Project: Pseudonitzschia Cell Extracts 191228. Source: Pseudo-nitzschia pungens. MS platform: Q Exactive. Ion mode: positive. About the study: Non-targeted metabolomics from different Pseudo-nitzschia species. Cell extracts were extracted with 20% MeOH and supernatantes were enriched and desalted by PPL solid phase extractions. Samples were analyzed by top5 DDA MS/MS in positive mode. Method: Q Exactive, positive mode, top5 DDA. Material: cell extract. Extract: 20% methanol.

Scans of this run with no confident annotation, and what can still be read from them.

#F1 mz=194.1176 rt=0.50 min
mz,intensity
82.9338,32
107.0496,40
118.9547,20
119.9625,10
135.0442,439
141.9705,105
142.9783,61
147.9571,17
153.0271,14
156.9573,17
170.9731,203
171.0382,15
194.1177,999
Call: Precursor loses C3H9N to 135.0442. Composition C11H16NO2+; not identified further. A better scan would help confirm this.
Chance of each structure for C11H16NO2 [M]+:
(4-carboxyphenyl)methyl-trimethylazanium, C[N+](C)(C)Cc1ccc(C(=O)O)cc1, p=0.39
none of these, p=0.61

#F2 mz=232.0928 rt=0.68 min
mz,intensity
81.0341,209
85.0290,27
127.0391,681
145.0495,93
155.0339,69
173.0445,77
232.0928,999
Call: By mass alone: 155.0339 C7H7O4+, 145.0495 C6H9O4+, 127.0391 C6H7O3+.

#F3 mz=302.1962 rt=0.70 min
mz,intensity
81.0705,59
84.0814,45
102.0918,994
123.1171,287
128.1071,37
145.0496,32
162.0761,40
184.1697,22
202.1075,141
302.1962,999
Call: [M+H]+ of C15H27NO5; a weak lead is CC1(C)CC(OC(=O)CCC(=O)O)CC(C)(C)N1CCO or something close to it.
Chance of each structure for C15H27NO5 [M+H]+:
CC1(C)CC(O)CC(C)(C)N1CCOC(=O)CCC(=O)O, p=0.30
CC1(C)CC(OC(=O)CCC(=O)O)CC(C)(C)N1CCO, p=0.30
none of these, p=0.40

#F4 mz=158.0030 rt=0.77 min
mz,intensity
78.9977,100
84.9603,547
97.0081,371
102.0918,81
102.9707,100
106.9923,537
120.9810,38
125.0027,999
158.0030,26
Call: Likely calcium adduct ion: CaC6H4N3+.

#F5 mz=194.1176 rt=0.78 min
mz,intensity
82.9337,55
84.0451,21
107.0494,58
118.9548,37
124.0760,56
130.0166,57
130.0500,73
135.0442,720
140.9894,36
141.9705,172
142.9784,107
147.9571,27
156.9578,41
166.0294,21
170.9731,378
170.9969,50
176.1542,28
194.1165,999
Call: Precursor loses C3H9N to 135.0442. Tentative composition C11H16NO2+. A better scan would help confirm this.

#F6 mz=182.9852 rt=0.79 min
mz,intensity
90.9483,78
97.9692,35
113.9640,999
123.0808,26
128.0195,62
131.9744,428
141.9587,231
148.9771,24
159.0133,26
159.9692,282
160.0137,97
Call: Likely inorganic or metal-containing ion.

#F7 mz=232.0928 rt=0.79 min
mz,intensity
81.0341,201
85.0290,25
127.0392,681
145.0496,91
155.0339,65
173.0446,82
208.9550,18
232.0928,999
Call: By mass alone: 155.0339 C7H7O4+, 145.0496 C6H9O4+, 127.0392 C6H7O3+.

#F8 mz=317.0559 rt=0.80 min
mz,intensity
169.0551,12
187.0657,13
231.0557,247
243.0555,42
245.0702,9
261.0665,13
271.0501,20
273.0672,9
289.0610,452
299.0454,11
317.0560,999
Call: Precursor loses CO to 289.0610, C3H2O3 to 231.0557.

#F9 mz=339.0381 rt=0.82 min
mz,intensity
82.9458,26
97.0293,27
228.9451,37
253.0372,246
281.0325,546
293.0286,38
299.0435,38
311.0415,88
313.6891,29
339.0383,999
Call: Likely metal adduct ion.

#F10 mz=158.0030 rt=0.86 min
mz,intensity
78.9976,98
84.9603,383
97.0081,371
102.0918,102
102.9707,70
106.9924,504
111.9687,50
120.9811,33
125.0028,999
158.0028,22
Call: Likely calcium adduct ion: CaC6H4N3+.

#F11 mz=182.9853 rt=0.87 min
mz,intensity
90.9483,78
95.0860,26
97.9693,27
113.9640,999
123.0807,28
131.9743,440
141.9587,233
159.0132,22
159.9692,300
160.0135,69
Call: Likely inorganic or metal-containing ion.

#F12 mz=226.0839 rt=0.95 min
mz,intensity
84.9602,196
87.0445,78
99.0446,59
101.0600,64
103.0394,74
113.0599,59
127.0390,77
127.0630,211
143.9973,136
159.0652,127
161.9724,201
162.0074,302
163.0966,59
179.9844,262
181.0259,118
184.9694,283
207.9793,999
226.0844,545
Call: Precursor loses C2H7N to 181.0259. By mass alone: 163.0966 C7H15O4+, 159.0652 C7H11O4+, 127.0390 C6H7O3+, 113.0599 C6H9O2+, 103.0394 C4H7O3+, 101.0600 C5H9O2+, 99.0446 C5H7O2+, 87.0445 C4H7O2+.

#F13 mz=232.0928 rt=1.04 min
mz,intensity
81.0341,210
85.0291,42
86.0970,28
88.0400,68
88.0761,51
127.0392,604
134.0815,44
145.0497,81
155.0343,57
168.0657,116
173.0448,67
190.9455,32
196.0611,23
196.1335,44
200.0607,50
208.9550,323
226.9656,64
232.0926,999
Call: By mass alone: 173.0448 C7H9O5+, 168.0657 C8H10NO3+, 155.0343 C7H7O4+, 145.0497 C6H9O4+, 134.0815 C5H12NO3+, 127.0392 C6H7O3+, 88.0761 C4H10NO+.

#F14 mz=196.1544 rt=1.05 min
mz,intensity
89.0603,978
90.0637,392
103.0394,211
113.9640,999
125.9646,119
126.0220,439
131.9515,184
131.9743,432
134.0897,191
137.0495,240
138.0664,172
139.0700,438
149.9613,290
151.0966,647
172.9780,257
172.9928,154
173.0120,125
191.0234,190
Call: Precursor loses C2H7N to 151.0966. Tentative composition C8H22NO4+. This spectrum alone may not be enough to confirm it.

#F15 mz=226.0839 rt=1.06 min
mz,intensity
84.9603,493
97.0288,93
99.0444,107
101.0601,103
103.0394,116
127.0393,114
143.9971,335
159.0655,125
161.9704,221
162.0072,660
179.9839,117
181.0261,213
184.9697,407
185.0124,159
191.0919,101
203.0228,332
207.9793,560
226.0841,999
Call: Precursor loses C2H7N to 181.0261. By mass alone: 159.0655 C7H11O4+, 127.0393 C6H7O3+, 103.0394 C4H7O3+, 101.0601 C5H9O2+, 99.0444 C5H7O2+, 97.0288 C5H5O2+.

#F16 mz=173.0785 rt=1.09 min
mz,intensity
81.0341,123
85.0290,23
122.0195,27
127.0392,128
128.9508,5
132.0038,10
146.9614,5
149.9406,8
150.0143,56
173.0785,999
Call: Tentative composition C6H14NaO4+. A better scan would help confirm this.

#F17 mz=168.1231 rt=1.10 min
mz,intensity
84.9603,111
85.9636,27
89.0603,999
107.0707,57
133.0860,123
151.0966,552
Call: Precursor loses NH3 to 151.0966, H2O + NH3 to 133.0860. Likely Triethylene glycol, OCCOCCOCCO (C6H14O4, [M+NH4]+). Class: Organooxygen compounds.
Chance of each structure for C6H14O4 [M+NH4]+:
Triethylene glycol, OCCOCCOCCO, p=0.81
none of these, p=0.19

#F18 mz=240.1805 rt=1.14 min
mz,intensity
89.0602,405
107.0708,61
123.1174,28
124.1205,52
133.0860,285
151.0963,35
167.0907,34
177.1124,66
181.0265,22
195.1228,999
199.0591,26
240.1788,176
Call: Precursor loses C2H7N to 195.1228. Likely 3,6,9,12-Tetraoxatetradecan-1-ol, CCOCCOCCOCCOCCO (C10H22O5, [M+NH4]+). Class: Organooxygen compounds.
Chance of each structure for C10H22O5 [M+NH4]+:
3,6,9,12-Tetraoxatetradecan-1-ol, CCOCCOCCOCCOCCO, p=0.72
none of these, p=0.28

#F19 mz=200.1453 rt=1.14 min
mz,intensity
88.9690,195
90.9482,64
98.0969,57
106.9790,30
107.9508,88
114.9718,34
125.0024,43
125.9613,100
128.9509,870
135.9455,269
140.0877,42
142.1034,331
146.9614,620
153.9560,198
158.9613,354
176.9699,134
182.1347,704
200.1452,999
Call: Precursor loses H2O to 182.1347. By mass alone: 98.0969 C6H12N+.

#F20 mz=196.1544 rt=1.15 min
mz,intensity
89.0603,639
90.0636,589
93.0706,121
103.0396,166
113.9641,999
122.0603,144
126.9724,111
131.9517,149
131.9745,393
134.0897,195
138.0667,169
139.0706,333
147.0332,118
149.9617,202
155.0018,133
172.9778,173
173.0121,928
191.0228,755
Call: Tentative composition C8H22NO4+. This spectrum alone may not be enough to confirm it. Much of the strong signal is not assigned to this ion.

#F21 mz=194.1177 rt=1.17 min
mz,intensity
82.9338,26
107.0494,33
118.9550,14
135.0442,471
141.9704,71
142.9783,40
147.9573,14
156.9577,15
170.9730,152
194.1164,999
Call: Precursor loses C3H9N to 135.0442. By mass alone: 107.0494 C7H7O+.

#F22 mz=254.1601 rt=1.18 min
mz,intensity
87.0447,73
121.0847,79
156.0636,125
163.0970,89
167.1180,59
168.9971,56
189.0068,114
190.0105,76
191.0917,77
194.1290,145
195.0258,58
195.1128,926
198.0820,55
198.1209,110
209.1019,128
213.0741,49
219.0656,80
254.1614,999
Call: Precursor loses C2H7N to 209.1019. Tentative composition C10H24NO6+. A better scan would help confirm this. Much of the strong signal is not assigned to this ion.

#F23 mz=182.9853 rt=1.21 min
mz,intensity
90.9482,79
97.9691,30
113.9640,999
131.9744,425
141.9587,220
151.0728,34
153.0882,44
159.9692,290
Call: Likely inorganic or metal-containing ion.

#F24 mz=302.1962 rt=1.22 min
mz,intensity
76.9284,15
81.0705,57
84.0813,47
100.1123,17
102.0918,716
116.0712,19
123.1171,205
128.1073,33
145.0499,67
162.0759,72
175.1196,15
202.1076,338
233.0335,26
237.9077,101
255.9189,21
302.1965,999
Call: [M+H]+ of C15H27NO5; a weak lead is CC1(C)CC(OC(=O)CCC(=O)O)CC(C)(C)N1CCO or something close to it.
Chance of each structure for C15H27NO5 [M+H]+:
CC1(C)CC(O)CC(C)(C)N1CCOC(=O)CCC(=O)O, p=0.30
CC1(C)CC(OC(=O)CCC(=O)O)CC(C)(C)N1CCO, p=0.30
none of these, p=0.40

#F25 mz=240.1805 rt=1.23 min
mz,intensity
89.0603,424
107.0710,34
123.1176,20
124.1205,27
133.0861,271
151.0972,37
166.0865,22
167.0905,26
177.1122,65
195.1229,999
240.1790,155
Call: Precursor loses C2H7N to 195.1229. Likely 3,6,9,12-Tetraoxatetradecan-1-ol, CCOCCOCCOCCOCCO (C10H22O5, [M+NH4]+). Class: Organooxygen compounds.
Chance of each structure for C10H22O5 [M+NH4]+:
3,6,9,12-Tetraoxatetradecan-1-ol, CCOCCOCCOCCOCCO, p=0.73
none of these, p=0.27
